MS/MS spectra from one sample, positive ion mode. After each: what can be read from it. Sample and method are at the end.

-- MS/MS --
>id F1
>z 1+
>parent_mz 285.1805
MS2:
- 285.1800	999 C14H25N2O4+ precursor
- 101.0594	147 C5H9O2+
- 186.0913	91 C12H12NO+ loss of C2H13NO3
- 255.1092	83
- 168.1017	81 C9H14NO2+
- 223.7672	41
- 132.0302	39
Annotation: Ion C14H25N2O4+, likely [M+H]+ of C14H24N2O4; structure open. A better scan would help confirm this. (p = 0.76). Eluted at 2.3 min.

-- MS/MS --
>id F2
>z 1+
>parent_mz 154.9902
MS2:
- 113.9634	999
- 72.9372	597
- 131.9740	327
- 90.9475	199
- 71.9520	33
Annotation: Reads as inorganic or metal-containing ion. (p = 0.80). Eluted at 2.2 min.

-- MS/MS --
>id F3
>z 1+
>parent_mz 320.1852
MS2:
- 320.1853	999 C18H26NO4+ precursor
- 182.1172	336 C10H16NO2+
- 220.1324	321 C13H18NO2+
- 110.0333	63
- 310.3398	62
- 205.1883	58
- 112.0974	57
- 75.0610	49
- 60.0419	46
- 54.0677	41
Annotation: Tentative composition C18H26NO4+. (p = 0.71). Eluted at 2.6 min.
Possible structures for C18H25NO4 [M+H]+ (probability): Cc1ccc(CC2(C(=O)O)CCCN2C(=O)OC(C)(C)C)cc1: 0.11 | none of these: 0.89

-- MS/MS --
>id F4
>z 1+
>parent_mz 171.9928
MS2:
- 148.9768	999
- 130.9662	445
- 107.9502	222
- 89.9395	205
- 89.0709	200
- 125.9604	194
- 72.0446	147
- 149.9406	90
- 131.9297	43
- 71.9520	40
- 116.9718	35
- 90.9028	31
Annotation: Reads as inorganic or metal-containing ion. (p = 0.80). Eluted at 2.3 min.

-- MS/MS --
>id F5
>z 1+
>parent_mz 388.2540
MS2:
- 89.0595	999 C4H9O2+
- 133.0854	568 C6H13O3+
- 177.1120	129 C8H17O4+
- 371.2255	85 C16H35O9+ loss of NH3
- 214.8916	66
- 350.9601	62
- 88.9539	62
- 306.7066	58
- 79.8868	53
- 118.8755	52
Annotation: Likely Octaethylene glycol, OCCOCCOCCOCCOCCOCCOCCOCCO (C16H34O9, [M+NH4]+). Class: Organooxygen compounds. (p = 0.89). Eluted at 2.5 min.
Possible structures for C16H34O9 [M+NH4]+ (probability): Octaethylene glycol, OCCOCCOCCOCCOCCOCCOCCOCCO: 0.89 | none of these: 0.11

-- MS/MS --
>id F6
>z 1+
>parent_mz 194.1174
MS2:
- 194.1170	999 C11H16NO2+ precursor
- 135.0438	570 C8H7O2+ loss of C3H9N
- 58.0655	154 C3H8N+
- 71.9521	94
- 121.0645	29 C8H9O+ loss of C3H7NO
- 111.9677	29
- 107.0488	27 C7H7O+ loss of C4H9NO
- 112.9781	26
- 136.0473	26
- 112.9663	24
- 130.9883	17
- 129.9785	17
Annotation: Ion C11H16NO2+, likely [M]+ of C11H16NO2; structure open. (p = 0.80). Eluted at 2.4 min.
Possible structures for C11H16NO2 [M]+ (probability): (4-carboxyphenyl)methyl-trimethylazanium, C[N+](C)(C)Cc1ccc(C(=O)O)cc1: 0.48 | (3-carboxyphenyl)methyl-trimethylazanium, C[N+](C)(C)Cc1cccc(C(=O)O)c1: 0.03 | none of these: 0.49

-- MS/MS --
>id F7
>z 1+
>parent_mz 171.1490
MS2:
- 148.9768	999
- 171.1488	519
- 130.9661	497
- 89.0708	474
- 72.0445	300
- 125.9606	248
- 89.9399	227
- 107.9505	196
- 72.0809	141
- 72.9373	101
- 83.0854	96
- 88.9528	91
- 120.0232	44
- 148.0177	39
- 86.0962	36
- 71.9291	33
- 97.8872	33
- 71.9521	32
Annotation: Tentative composition C9H19N2O+. Much of the strong signal is not assigned to this ion. Eluted at 2.6 min.

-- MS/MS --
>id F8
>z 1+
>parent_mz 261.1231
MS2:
- 120.0805	999 C8H10N+
- 261.1220	555 C14H17N2O3+ precursor
- 86.0599	399 C4H8NO+
- 68.0498	248 C4H6N+
- 215.1184	140 C13H15N2O+ loss of CH2O2
- 187.1232	131 C12H15N2+ loss of C2H2O3
- 233.1275	90 C13H17N2O2+ loss of CO
- 70.0657	78 C4H8N+
- 57.0834	59
- 120.8874	57
Annotation: Likely cyclo(-L-Phe-D-6-Hyp), O=C1C(Cc2ccccc2)N=C(O)C2(O)CCCN12 or a close isomer (C14H16N2O3, [M+H]+). Class: Carboxylic acids and derivatives. (p = 0.72). Eluted at 2.2 min.
Possible structures for C14H16N2O3 [M+H]+ (probability): cyclo(Phe-4-Hyp), O=C1C(Cc2ccccc2)N=C(O)C2CC(O)CN12: 0.30 | cyclo(-L-Phe-D-6-Hyp), O=C1C(Cc2ccccc2)N=C(O)C2(O)CCCN12: 0.22 | O=C1NC(Cc2ccccc2)C(=O)N2CCC(O)C12: 0.08 | 3S-hydroxylcyclo(S-Pro-S-Phe), O=C1NC(Cc2ccccc2)C(=O)N2C(O)CCC12: 0.06 | none of these: 0.34

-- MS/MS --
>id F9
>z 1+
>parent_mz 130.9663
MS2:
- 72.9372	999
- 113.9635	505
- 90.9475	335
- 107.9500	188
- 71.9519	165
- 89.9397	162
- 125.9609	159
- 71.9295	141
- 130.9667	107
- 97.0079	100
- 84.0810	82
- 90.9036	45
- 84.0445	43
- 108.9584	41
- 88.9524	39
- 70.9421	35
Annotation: Reads as inorganic or metal-containing ion. (p = 0.80). Eluted at 2.3 min.

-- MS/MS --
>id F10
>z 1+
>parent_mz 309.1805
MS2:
- 309.1805	999 C16H25N2O4+ precursor
- 209.1283	318 C11H17N2O2+
- 55.0547	79 C4H7+
- 101.0598	75 C5H9O2+
- 147.0916	24 C9H11N2+
- 191.1171	14 C11H15N2O+
- 204.9477	13
- 200.1856	11
- 62.0936	10
Annotation: Tentative composition C16H25N2O4+. (p = 0.58). Eluted at 2.4 min.

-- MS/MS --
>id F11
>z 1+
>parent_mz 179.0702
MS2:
- 179.0702	999 C10H11O3+ precursor
- 123.0436	349 C7H7O2+ loss of C3H4O
- 56.9651	292
- 119.0493	145 C8H7O+ loss of C2H4O2
- 97.9915	132
- 161.0602	126 C10H9O2+ loss of H2O
- 155.9749	105
- 91.0545	93 C7H7+ loss of C3H4O3
- 151.0753	60 C9H11O2+ loss of CO
- 58.0656	46
- 133.0654	43 C9H9O+ loss of CH2O2
- 137.0597	36 C8H9O2+ loss of C2H2O
- 116.0020	34
- 85.9225	21
Annotation: Ion C10H11O3+, likely [M+H]+ of C10H10O3; structure open. (p = 0.76). Eluted at 2.2 min.
Possible structures for C10H10O3 [M+H]+ (probability): 5,6-dihydroxy-2-methyl-2,3-dihydroinden-1-one, CC1Cc2cc(O)c(O)cc2C1=O: 0.09 | Coniferyl aldehyde, COc1cc(C=CC=O)ccc1O: 0.05 | none of these: 0.86

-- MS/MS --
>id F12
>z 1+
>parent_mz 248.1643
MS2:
- 248.1641	999 C15H22NO2+ precursor
- 148.1117	463 C10H14N+
- 101.0594	65 C5H9O2+
Annotation: Tentative composition C15H22NO2+. (p = 0.82). Eluted at 2.4 min.

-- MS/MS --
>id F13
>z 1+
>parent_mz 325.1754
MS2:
- 325.1750	999 C16H25N2O5+ precursor
- 225.1230	114 C11H17N2O3+
- 207.1126	90 C11H15N2O2+
- 101.0596	67 C5H9O2+
- 307.1649	63 C16H23N2O4+ loss of H2O
- 55.0546	40 C4H7+
- 126.0547	24 C6H8NO2+
- 83.0491	12 C5H7O+
- 226.1261	11
- 184.0982	7
Annotation: Tentative composition C16H25N2O5+. A better scan would help confirm this. (p = 0.78). Eluted at 2.4 min.

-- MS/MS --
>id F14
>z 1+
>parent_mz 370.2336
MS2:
- 370.2330	999 C18H32N3O5+ precursor
- 110.0711	530 C5H8N3+
- 324.2279	213 C17H30N3O3+ loss of CH2O2
- 156.0767	186 C6H10N3O2+
- 95.0603	80 C5H7N2+
- 112.0867	38 C5H10N3+
- 109.9106	19
- 365.8336	17
Annotation: Tentative composition C18H32N3O5+. (p = 0.84). Eluted at 2.6 min.

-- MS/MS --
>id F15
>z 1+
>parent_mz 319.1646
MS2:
- 319.1644	999 C17H23N2O4+ precursor
- 219.1117	289 C12H15N2O2+
- 55.0547	33 C4H7+
- 119.5587	32
- 138.3994	28
- 131.4169	26
- 204.3961	26
Annotation: Ion C17H23N2O4+, likely [M+H]+ of C17H22N2O4; structure open. A better scan would help confirm this. (p = 0.74). Eluted at 2.4 min.

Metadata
Source: Rattus
Instrument: Q Exactive
Preparation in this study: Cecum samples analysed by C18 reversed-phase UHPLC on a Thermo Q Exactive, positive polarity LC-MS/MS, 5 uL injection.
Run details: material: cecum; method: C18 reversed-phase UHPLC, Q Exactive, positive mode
Data set: SEED - Rat Cecum
